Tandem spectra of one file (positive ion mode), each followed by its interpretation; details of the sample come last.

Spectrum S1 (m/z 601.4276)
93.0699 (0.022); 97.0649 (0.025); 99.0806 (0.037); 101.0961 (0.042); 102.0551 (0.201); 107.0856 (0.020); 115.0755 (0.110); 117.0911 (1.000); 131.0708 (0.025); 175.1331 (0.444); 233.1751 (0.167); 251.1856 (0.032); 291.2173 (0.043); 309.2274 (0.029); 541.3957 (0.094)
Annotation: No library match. No confident formula. Small ions: 117.0911 C6H13O2+, 115.0755 C6H11O2+, 102.0551 C4H8NO2+. tR 509 s.

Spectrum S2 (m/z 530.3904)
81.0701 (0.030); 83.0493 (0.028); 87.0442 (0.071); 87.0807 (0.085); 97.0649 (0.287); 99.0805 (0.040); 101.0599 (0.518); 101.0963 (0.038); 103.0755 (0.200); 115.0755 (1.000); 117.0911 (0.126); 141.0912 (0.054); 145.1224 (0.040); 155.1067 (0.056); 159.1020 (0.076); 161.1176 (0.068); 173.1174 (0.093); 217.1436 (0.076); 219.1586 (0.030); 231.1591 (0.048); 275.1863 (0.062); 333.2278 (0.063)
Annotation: Ion C25H56NO10+, likely [M+NH4]+ of C25H52O10; structure open. Class: Organooxygen compounds. Estimated probability 0.71. tR 515 s.
Fragment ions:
  m/z 275.1863 C14H27O5+
  m/z 231.1591 C12H23O4+
  m/z 217.1436 C11H21O4+
  m/z 173.1174 C9H17O3+
  m/z 161.1176 C8H17O3+
  m/z 159.1020 C8H15O3+
  m/z 155.1067 C9H15O2+
  m/z 141.0912 C8H13O2+
  m/z 117.0911 C6H13O2+
  m/z 115.0755 C6H11O2+
  m/z 103.0755 C5H11O2+
  m/z 101.0599 C5H9O2+
  m/z 97.0649 C6H9O+
  m/z 87.0807 C5H11O+
  m/z 87.0442 C4H7O2+

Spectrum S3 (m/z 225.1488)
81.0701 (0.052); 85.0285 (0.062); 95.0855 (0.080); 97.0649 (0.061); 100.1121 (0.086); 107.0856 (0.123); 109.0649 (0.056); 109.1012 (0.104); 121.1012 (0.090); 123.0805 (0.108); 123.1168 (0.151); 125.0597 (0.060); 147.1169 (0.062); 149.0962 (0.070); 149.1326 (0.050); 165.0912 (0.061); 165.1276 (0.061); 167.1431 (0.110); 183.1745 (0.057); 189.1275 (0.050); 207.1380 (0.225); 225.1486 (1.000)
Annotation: Ion C13H21O3+, likely [M+H]+ of C13H20O3; structure open. Estimated probability 0.79. tR 512 s.
Fragment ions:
  m/z 225.1486 precursor
  m/z 207.1380 C13H19O2+ (loss of H2O)
  m/z 189.1275 C13H17O+ (loss of 2 H2O)
  m/z 167.1431 C11H19O+ (loss of C2H2O2)
  m/z 165.1276 C11H17O+ (loss of C2H4O2)
  m/z 165.0912 C10H13O2+ (loss of C3H8O)
  m/z 149.1326 C11H17+ (loss of C2H4O3)
  m/z 149.0962 C10H13O+ (loss of C3H8O2)
  m/z 147.1169 C11H15+ (loss of C2H6O3)
  m/z 125.0597 C7H9O2+
  m/z 123.1168 C9H15+
  m/z 123.0805 C8H11O+
  m/z 121.1012 C9H13+
  m/z 109.1012 C8H13+
  m/z 109.0649 C7H9O+
  m/z 107.0856 C8H11+
  m/z 97.0649 C6H9O+
  m/z 95.0855 C7H11+
  m/z 85.0285 C4H5O2+
  m/z 81.0701 C6H9+

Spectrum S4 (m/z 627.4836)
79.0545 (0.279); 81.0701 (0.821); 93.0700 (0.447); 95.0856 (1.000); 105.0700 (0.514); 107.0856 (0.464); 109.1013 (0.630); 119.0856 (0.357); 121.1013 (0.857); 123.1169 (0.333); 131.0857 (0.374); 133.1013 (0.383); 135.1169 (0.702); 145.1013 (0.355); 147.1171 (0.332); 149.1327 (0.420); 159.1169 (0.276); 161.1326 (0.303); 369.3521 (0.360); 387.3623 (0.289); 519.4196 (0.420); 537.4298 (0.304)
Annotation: Ion C36H67O8+, likely [M+H]+ of C36H66O8; structure open. Estimated probability 0.84. tR 519 s.
Fragment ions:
  m/z 537.4298 C36H57O3+ (loss of H10O5)
  m/z 387.3623 C27H47O+
  m/z 161.1326 C12H17+
  m/z 159.1169 C12H15+
  m/z 149.1327 C11H17+
  m/z 147.1171 C11H15+
  m/z 145.1013 C11H13+
  m/z 135.1169 C10H15+
  m/z 133.1013 C10H13+
  m/z 131.0857 C10H11+
  m/z 123.1169 C9H15+
  m/z 121.1013 C9H13+
  m/z 119.0856 C9H11+
  m/z 109.1013 C8H13+
  m/z 107.0856 C8H11+
  m/z 105.0700 C8H9+
  m/z 95.0856 C7H11+
  m/z 93.0700 C7H9+
  m/z 81.0701 C6H9+
  m/z 79.0545 C6H7+

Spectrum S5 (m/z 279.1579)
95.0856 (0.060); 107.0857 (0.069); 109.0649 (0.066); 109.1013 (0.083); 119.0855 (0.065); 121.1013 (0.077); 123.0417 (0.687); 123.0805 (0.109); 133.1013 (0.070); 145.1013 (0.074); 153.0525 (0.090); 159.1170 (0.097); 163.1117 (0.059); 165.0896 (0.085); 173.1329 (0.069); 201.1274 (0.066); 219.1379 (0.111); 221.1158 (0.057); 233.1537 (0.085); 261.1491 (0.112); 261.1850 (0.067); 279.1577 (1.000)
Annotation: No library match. No confident formula. Losses from the precursor: C2H4O2 to 219.1379. Small ions: 173.1329 C13H17+, 163.1117 C11H15O+, 159.1170 C12H15+, 145.1013 C11H13+, 133.1013 C10H13+, 123.0805 C8H11O+, 121.1013 C9H13+, 119.0855 C9H11+, 109.1013 C8H13+, 109.0649 C7H9O+, 107.0857 C8H11+, 95.0856 C7H11+. tR 523 s.

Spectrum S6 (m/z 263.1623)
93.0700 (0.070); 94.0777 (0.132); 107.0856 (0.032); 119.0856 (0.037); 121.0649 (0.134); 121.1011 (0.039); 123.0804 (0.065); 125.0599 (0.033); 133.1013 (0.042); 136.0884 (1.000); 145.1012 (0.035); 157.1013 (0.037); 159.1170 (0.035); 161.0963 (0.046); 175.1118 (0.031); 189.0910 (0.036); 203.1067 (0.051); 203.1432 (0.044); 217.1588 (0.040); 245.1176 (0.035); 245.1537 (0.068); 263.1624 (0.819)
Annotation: Ion formula probably C14H24NaO3+. This ion alone may not settle the call. Estimated probability 0.87. tR 511 s.
Fragment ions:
  m/z 263.1624 precursor
  m/z 203.1432 C14H19O+ (loss of H5NaO2)
  m/z 161.0963 C11H13O+
  m/z 136.0884 C9H12O+•
  m/z 133.1013 C10H13+
  m/z 123.0804 C8H11O+
  m/z 121.0649 C8H9O+
  m/z 93.0700 C7H9+

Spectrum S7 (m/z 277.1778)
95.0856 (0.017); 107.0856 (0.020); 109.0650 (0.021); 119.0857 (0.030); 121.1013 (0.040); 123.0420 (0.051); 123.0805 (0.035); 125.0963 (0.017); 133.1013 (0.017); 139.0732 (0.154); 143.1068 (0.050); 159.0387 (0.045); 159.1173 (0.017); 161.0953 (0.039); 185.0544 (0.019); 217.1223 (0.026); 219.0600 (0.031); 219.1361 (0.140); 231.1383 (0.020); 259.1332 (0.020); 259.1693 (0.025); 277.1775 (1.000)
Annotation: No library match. No confident formula. Small ions: 143.1068 C8H15O2+, 125.0963 C8H13O+, 123.0805 C8H11O+, 121.1013 C9H13+, 109.0650 C7H9O+, 107.0856 C8H11+, 95.0856 C7H11+. tR 525 s.

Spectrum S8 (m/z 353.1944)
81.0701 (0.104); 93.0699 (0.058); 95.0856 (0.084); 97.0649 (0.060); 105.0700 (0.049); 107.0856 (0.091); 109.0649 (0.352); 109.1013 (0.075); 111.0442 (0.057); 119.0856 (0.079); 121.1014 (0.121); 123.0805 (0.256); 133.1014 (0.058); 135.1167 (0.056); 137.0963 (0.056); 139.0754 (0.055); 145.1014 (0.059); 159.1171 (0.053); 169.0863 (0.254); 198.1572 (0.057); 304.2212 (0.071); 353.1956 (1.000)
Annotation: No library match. No confident formula. Small ions: 169.0863 C9H13O3+, 159.1171 C12H15+, 145.1014 C11H13+, 139.0754 C8H11O2+, 137.0963 C9H13O+, 135.1167 C10H15+, 133.1014 C10H13+, 123.0805 C8H11O+, 121.1014 C9H13+, 119.0856 C9H11+, 111.0442 C6H7O2+, 109.1013 C8H13+, 109.0649 C7H9O+, 107.0856 C8H11+, 105.0700 C8H9+, 97.0649 C6H9O+, 95.0856 C7H11+, 93.0699 C7H9+, 81.0701 C6H9+. tR 535 s.

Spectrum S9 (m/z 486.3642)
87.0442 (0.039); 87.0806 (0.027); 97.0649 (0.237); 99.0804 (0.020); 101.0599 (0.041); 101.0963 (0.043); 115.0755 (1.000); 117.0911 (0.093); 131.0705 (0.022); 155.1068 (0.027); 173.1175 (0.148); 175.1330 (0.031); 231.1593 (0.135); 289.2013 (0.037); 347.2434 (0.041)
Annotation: Ion C23H52NO9+, likely [M+NH4]+ of C23H48O9; structure open. Estimated probability 0.77. tR 520 s.
Fragment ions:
  m/z 231.1593 C12H23O4+
  m/z 173.1175 C9H17O3+
  m/z 117.0911 C6H13O2+
  m/z 115.0755 C6H11O2+
  m/z 101.0963 C6H13O+
  m/z 101.0599 C5H9O2+
  m/z 97.0649 C6H9O+

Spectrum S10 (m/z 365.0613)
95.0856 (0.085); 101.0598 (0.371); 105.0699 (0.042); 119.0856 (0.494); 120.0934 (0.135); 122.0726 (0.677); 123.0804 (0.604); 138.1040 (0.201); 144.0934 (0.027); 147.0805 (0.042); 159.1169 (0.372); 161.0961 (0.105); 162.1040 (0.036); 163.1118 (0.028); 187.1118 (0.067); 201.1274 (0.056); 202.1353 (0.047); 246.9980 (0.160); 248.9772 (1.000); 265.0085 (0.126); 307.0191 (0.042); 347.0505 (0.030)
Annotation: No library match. Formula candidates: C18H18ClO4S+ (100% of fragment height); C19H18KO3S+ (100% of fragment height). Small ions: 159.1169 C12H15+, 123.0804 C8H11O+, 119.0856 C9H11+, 101.0598 C5H9O2+, 95.0856 C7H11+. tR 527 s.

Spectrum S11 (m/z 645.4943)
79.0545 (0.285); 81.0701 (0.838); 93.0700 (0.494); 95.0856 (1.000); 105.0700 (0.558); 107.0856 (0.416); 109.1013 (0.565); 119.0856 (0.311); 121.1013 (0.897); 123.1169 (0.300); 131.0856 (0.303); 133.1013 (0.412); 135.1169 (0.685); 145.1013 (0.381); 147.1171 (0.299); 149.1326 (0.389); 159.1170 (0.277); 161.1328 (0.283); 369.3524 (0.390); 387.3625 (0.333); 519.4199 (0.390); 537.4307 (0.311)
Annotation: Ion formula probably C36H69O9+. This ion alone may not settle the call. Estimated probability 0.78. tR 519 s.
Fragment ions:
  m/z 161.1328 C12H17+
  m/z 159.1170 C12H15+
  m/z 149.1326 C11H17+
  m/z 147.1171 C11H15+
  m/z 145.1013 C11H13+
  m/z 135.1169 C10H15+
  m/z 133.1013 C10H13+
  m/z 131.0856 C10H11+
  m/z 123.1169 C9H15+
  m/z 121.1013 C9H13+
  m/z 119.0856 C9H11+
  m/z 109.1013 C8H13+
  m/z 107.0856 C8H11+
  m/z 105.0700 C8H9+
  m/z 95.0856 C7H11+
  m/z 93.0700 C7H9+
  m/z 81.0701 C6H9+
  m/z 79.0545 C6H7+

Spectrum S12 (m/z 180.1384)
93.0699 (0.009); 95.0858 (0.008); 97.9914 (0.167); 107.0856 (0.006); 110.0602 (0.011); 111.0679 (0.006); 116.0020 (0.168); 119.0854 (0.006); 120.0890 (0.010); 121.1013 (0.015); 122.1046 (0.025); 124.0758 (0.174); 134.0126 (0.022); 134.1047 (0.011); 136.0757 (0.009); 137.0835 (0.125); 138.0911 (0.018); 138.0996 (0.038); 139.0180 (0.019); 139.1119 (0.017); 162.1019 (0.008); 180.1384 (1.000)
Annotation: Ion formula C11H18NO+; adduct and structure open. tR 522 s.

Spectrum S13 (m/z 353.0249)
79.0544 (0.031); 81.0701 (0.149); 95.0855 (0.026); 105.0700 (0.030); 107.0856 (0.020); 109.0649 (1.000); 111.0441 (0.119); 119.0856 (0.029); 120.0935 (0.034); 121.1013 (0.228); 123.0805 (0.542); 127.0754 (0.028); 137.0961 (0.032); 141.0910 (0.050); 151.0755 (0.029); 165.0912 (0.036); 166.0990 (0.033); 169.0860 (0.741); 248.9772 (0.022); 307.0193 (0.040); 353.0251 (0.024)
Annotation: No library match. Formula candidates: C13H14BrN4O3+ (100% of fragment height). Small ions: 141.0910 C8H13O2+, 123.0805 C8H11O+, 121.1013 C9H13+, 111.0441 C6H7O2+, 109.0649 C7H9O+, 81.0701 C6H9+. tR 529 s.

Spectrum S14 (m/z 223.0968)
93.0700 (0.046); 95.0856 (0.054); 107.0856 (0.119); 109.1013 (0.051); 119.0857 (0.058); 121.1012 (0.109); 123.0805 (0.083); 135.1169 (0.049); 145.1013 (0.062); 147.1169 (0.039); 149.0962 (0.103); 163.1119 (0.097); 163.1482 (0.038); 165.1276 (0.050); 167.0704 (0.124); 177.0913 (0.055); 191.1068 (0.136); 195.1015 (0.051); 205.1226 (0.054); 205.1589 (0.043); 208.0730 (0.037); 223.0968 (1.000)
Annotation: Ion C12H15O4+, likely [M+H]+ of C12H14O4; structure open. Estimated probability 0.81. tR 530 s.
Fragment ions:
  m/z 223.0968 precursor
  m/z 208.0730 C11H12O4+•
  m/z 195.1015 C11H15O3+ (loss of CO)
  m/z 177.0913 C11H13O2+ (loss of CH2O2)
  m/z 167.0704 C9H11O3+ (loss of C3H4O)
  m/z 149.0962 C10H13O+ (loss of C2H2O3)
  m/z 145.1013 C11H13+ (loss of CH2O4)
  m/z 135.1169 C10H15+ (loss of C2O4)
  m/z 123.0805 C8H11O+
  m/z 121.1012 C9H13+
  m/z 119.0857 C9H11+
  m/z 109.1013 C8H13+
  m/z 107.0856 C8H11+
  m/z 95.0856 C7H11+
  m/z 93.0700 C7H9+

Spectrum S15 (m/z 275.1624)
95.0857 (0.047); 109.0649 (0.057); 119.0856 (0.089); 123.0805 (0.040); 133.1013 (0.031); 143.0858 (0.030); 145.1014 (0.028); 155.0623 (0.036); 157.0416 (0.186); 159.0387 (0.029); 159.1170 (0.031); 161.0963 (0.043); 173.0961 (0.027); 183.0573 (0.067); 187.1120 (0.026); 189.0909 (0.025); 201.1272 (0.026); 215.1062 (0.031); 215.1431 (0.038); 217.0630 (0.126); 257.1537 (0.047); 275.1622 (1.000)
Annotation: Ion C15H24NaO3+, likely [M+Na]+ of C15H24O3; structure open. This ion alone may not settle the call. Estimated probability 0.73. tR 529 s.
Fragment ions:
  m/z 275.1622 precursor
  m/z 215.1431 C15H19O+ (loss of H5NaO2)
  m/z 201.1272 C14H17O+ (loss of CH7NaO2)
  m/z 187.1120 C13H15O+ (loss of C2H9NaO2)
  m/z 173.0961 C12H13O+
  m/z 161.0963 C11H13O+
  m/z 159.1170 C12H15+
  m/z 145.1014 C11H13+
  m/z 143.0858 C11H11+
  m/z 133.1013 C10H13+
  m/z 123.0805 C8H11O+
  m/z 119.0856 C9H11+
  m/z 109.0649 C7H9O+
  m/z 95.0857 C7H11+

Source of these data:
Source given for the study: environmental samples
Mass spectrometer: Q Exactive
This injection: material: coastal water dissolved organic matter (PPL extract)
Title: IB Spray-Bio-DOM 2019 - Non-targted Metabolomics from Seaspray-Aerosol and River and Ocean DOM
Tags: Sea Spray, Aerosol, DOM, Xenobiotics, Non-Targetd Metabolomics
